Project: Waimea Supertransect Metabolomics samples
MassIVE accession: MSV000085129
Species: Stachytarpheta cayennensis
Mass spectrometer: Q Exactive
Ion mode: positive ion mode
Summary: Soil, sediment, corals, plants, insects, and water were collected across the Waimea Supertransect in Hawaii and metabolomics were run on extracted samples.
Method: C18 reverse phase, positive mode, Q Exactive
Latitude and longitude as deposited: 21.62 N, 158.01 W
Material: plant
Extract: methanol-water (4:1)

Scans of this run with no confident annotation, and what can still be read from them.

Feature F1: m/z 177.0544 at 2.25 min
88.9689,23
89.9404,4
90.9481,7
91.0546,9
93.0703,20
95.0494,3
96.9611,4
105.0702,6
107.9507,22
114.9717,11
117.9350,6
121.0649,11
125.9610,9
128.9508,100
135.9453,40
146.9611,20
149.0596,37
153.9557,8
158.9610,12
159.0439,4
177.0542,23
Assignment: Ion formula probably C10H9O3+. Much of the strong signal is not assigned to this ion.

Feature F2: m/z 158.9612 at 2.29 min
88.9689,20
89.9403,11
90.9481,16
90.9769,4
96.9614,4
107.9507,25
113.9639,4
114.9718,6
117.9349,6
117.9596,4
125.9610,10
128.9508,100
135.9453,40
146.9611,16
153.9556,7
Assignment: Reads as inorganic or metal-containing ion. Confidence 0.80.

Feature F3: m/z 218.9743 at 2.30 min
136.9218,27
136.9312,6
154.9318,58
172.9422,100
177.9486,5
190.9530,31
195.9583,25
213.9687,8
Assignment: Reads as inorganic or metal-containing ion. Confidence 0.80.

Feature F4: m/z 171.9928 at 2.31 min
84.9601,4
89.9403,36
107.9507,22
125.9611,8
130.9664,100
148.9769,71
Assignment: Reads as inorganic or metal-containing ion. Confidence 0.80.

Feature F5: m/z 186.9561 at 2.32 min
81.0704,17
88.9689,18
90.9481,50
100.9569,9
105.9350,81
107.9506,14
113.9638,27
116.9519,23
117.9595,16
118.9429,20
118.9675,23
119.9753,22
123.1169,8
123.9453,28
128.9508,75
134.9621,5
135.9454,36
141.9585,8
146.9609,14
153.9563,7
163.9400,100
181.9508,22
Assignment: Reads as inorganic or metal-containing ion. Confidence 0.80.

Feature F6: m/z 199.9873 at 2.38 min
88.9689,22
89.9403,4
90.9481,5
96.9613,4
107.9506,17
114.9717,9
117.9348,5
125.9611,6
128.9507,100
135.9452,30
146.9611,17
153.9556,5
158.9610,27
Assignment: Reads as inorganic or metal-containing ion. Confidence 0.80.

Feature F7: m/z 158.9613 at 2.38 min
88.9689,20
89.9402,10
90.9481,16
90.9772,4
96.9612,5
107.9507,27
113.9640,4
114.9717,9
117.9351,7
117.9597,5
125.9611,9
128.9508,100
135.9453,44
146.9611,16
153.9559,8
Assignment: Reads as inorganic or metal-containing ion. Confidence 0.80.

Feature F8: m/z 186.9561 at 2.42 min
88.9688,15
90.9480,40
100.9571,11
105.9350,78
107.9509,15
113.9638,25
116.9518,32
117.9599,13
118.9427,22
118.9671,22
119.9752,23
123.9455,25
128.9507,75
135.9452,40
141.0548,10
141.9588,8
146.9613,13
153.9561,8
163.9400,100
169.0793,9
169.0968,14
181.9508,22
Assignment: Reads as inorganic or metal-containing ion. Confidence 0.80.

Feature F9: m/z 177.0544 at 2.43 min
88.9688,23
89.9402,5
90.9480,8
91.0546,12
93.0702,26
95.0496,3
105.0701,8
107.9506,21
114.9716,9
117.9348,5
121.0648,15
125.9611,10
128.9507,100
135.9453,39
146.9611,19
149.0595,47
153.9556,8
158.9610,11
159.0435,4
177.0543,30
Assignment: Ion formula probably C10H9O3+. Possibly formed in the source. Much of the strong signal is not assigned to this ion.

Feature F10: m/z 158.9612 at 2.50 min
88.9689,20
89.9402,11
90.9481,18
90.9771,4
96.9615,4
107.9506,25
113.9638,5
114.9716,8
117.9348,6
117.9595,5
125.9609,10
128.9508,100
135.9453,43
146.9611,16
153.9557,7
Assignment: Reads as inorganic or metal-containing ion. Confidence 0.80.

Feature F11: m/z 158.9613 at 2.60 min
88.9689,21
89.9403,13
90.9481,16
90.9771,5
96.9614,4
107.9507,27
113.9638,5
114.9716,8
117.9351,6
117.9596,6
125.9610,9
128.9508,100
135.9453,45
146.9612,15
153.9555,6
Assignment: Reads as inorganic or metal-containing ion. Confidence 0.80.

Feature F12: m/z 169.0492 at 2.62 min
111.0078,7 C5H3O3+
126.0310,16 C6H6O3+•
141.0543,100 C7H9O3+
169.0492,61 precursor
Assignment: Tentatively 2,6-Dimethoxyquinone, COC1=CC(=O)C=C(OC)C1=O (C8H8O4, [M+H]+). Confidence 0.60.
Structure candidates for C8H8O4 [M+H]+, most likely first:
- 2,6-Dimethoxyquinone, COC1=CC(=O)C=C(OC)C1=O (0.60)
- 3-methoxy-6-methylcyclohex-5-ene-1,2,4-trione, COC1C(=O)C=C(C)C(=O)C1=O (0.06)
- none of these (0.34)

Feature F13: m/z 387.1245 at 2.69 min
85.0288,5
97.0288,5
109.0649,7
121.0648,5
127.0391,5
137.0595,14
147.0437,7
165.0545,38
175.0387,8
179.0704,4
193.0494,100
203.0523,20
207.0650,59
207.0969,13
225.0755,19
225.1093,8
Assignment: Formula candidates: C15H24NaO10+ 0.12. Fragments with one fitting formula: 127.0391 C6H7O3+, 121.0648 C8H9O+, 109.0649 C7H9O+, 85.0288 C4H5O2+.

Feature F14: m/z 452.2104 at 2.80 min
149.0595,8 C9H9O2+
177.0544,21 C10H9O3+
195.0650,17 C10H11O4+
209.0806,100 C11H13O4+
Assignment: Tentatively 7-O-Ethylmorroniside, CCOC1CC2C(C(=O)OC)=COC(OC3OC(CO)C(O)C(O)C3O)C2C(C)O1 or a related isomer (C19H30O11, [M+NH4]+). Confidence 0.51.
Structure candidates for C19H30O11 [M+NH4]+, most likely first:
- 7-O-Ethylmorroniside, CCOC1CC2C(C(=O)OC)=COC(OC3OC(CO)C(O)C(O)C3O)C2C(C)O1 (0.36)
- Secologanin dimethyl acetal, C=CC1C(OC2OC(CO)C(O)C(O)C2O)OC=C(C(=O)OC)C1CC(OC)OC (0.04)
- CCOC1CC(C)(O)C2C(OC3OC(CO)C(O)C(O)C3O)OC=C(C(=O)OC)C12 (in silico) (0.04)
- CCOC1(C)CC(O)C2C(C(=O)OC)=COC(OC3OC(CO)C(O)C(O)C3O)C21 (in silico) (0.03)
- none of these (0.53)

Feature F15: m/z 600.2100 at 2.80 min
97.0283,6 C5H5O2+
107.0950,5
149.0597,11 C9H9O2+
159.0437,11 C10H7O2+
161.0493,7
177.0542,32 C10H9O3+
178.0576,15
179.0597,11
191.0703,43 C11H11O3+
192.0737,31
193.0761,16
194.0781,7
195.0650,34 C10H11O4+
196.0676,8
209.0808,100 C11H13O4+
210.0847,17
211.0858,9
212.0877,7
231.9268,5
277.7518,5
Assignment: Likely formula C23H34O17 ([M+NH4]+, ion C23H38NO17+). A better scan would help confirm this. Confidence 0.89.

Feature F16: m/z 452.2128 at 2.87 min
149.0596,7 C9H9O2+
177.0545,20 C10H9O3+
195.0650,15 C10H11O4+
209.0807,100 C11H13O4+
Assignment: Tentatively 7-O-Ethylmorroniside, CCOC1CC2C(C(=O)OC)=COC(OC3OC(CO)C(O)C(O)C3O)C2C(C)O1 or a related isomer (C19H30O11, [M+NH4]+). Class: Prenol lipids. Confidence 0.51.
Structure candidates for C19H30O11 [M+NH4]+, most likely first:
- 7-O-Ethylmorroniside, CCOC1CC2C(C(=O)OC)=COC(OC3OC(CO)C(O)C(O)C3O)C2C(C)O1 (0.36)
- Secologanin dimethyl acetal, C=CC1C(OC2OC(CO)C(O)C(O)C2O)OC=C(C(=O)OC)C1CC(OC)OC (0.04)
- CCOC1CC(C)(O)C2C(OC3OC(CO)C(O)C(O)C3O)OC=C(C(=O)OC)C12 (in silico) (0.04)
- CCOC1(C)CC(O)C2C(C(=O)OC)=COC(OC3OC(CO)C(O)C(O)C3O)C21 (in silico) (0.03)
- none of these (0.53)

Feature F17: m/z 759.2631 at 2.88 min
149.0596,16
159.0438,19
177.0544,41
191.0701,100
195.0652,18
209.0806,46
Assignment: Formula candidates: C41H43O14+ 0.78. Top candidate: [M+H]+ of C41H42O14. Under C41H43O14+: fragment formulas: 209.0806 C11H13O4+, 195.0652 C10H11O4+, 191.0701 C11H11O3+, 177.0544 C10H9O3+, 159.0438 C10H7O2+, 149.0596 C9H9O2+.

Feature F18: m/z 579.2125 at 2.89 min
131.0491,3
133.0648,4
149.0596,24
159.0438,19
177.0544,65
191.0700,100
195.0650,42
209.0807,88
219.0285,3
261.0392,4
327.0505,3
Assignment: Formula candidates: C34H31N2O7+ 0.20.

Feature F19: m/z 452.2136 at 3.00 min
149.0596,9 C9H9O2+
177.0545,25 C10H9O3+
195.0650,21 C10H11O4+
209.0807,100 C11H13O4+
Assignment: Tentatively 7-O-Ethylmorroniside, CCOC1CC2C(C(=O)OC)=COC(OC3OC(CO)C(O)C(O)C3O)C2C(C)O1 or a related isomer (C19H30O11, [M+NH4]+). Confidence 0.51.
Structure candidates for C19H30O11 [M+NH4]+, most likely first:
- 7-O-Ethylmorroniside, CCOC1CC2C(C(=O)OC)=COC(OC3OC(CO)C(O)C(O)C3O)C2C(C)O1 (0.36)
- Secologanin dimethyl acetal, C=CC1C(OC2OC(CO)C(O)C(O)C2O)OC=C(C(=O)OC)C1CC(OC)OC (0.04)
- CCOC1CC(C)(O)C2C(OC3OC(CO)C(O)C(O)C3O)OC=C(C(=O)OC)C12 (in silico) (0.04)
- CCOC1(C)CC(O)C2C(C(=O)OC)=COC(OC3OC(CO)C(O)C(O)C3O)C21 (in silico) (0.03)
- none of these (0.53)

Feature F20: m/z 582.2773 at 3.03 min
85.0289,22 C4H5O2+
95.0495,11 C6H7O+
107.0858,17 C8H11+
109.0650,12 C7H9O+
109.1014,20 C8H13+
121.1012,16 C9H13+
127.0390,11 C6H7O3+
131.0855,13 C10H11+
133.1011,39 C10H13+
141.0181,23 C6H5O4+
145.0493,15 C6H9O4+
147.1167,23 C11H15+
149.1324,10 C11H17+
151.1116,26 C10H15O+
153.0908,13 C9H13O2+
167.1429,28 C11H19O+
173.1323,40 C13H17+
175.1479,12 C13H19+
191.1428,30 C13H19O+
209.1533,100 C13H21O2+
227.1280,10 C12H19O4+
227.1636,16 C13H23O3+
Assignment: Likely formula C25H40O14 ([M+NH4]+, ion C25H44NO14+). Confidence 0.85.

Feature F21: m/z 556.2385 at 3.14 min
85.0289,8 C4H5O2+
91.0547,9 C7H7+
103.0544,7 C8H7+
105.0700,7 C8H9+
119.0493,26 C8H7O+
131.0491,43 C9H7O+
133.0647,11 C9H9O+
137.0596,100 C8H9O2+
147.0439,17 C9H7O2+
151.0753,25 C9H11O2+
161.0595,32 C10H9O2+
163.0751,73 C10H11O2+
175.0752,37 C11H11O2+
179.0701,20 C10H11O3+
187.0751,22 C12H11O2+
193.0858,10 C11H13O3+
217.0857,8 C13H13O3+
251.1062,8 C17H15O2+
279.1015,11 C18H15O3+
309.1115,22
311.1272,20
341.1386,6
Assignment: Tentatively COc1cc(C(OC2OC(CO)C(O)C(O)C2O)C(CO)Oc2ccc(C=CCO)cc2OC)ccc1O or a related isomer (C26H34O12, [M+NH4]+). Confidence 0.53.
Structure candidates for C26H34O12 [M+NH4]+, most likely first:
- Citrusin A, COc1cc(C=CCO)ccc1OC(CO)C(O)c1ccc(OC2OC(CO)C(O)C(O)C2O)c(OC)c1 (0.30)
- COc1ccc(C(OC2OC(CO)C(O)C(O)C2O)C(CO)Oc2ccc(C=CCO)cc2OC)cc1O (0.13)
- COc1cc(C(OC2OC(CO)C(O)C(O)C2O)C(CO)Oc2ccc(C=CCO)cc2OC)ccc1O (0.11)
- COc1cc(C(O)C(CO)Oc2ccc(C=CCOC3OC(CO)C(O)C(O)C3O)cc2OC)ccc1O (0.07)
- COc1cc(C(O)C(COC2OC(CO)C(O)C(O)C2O)Oc2ccc(C=CCO)cc2OC)ccc1O (0.07)
- none of these (0.32)

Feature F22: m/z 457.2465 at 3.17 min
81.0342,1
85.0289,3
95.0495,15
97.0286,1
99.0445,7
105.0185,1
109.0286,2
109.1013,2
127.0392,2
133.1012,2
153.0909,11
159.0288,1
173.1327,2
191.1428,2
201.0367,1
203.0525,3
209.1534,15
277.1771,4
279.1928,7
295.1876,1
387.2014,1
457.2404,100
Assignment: Fragments with one fitting formula: 173.1327 C13H17+, 159.0288 C6H7O5+, 133.1012 C10H13+, 127.0392 C6H7O3+, 109.1013 C8H13+, 109.0286 C6H5O2+, 105.0185 C3H5O4+, 99.0445 C5H7O2+, 97.0286 C5H5O2+, 95.0495 C6H7O+, 85.0289 C4H5O2+.
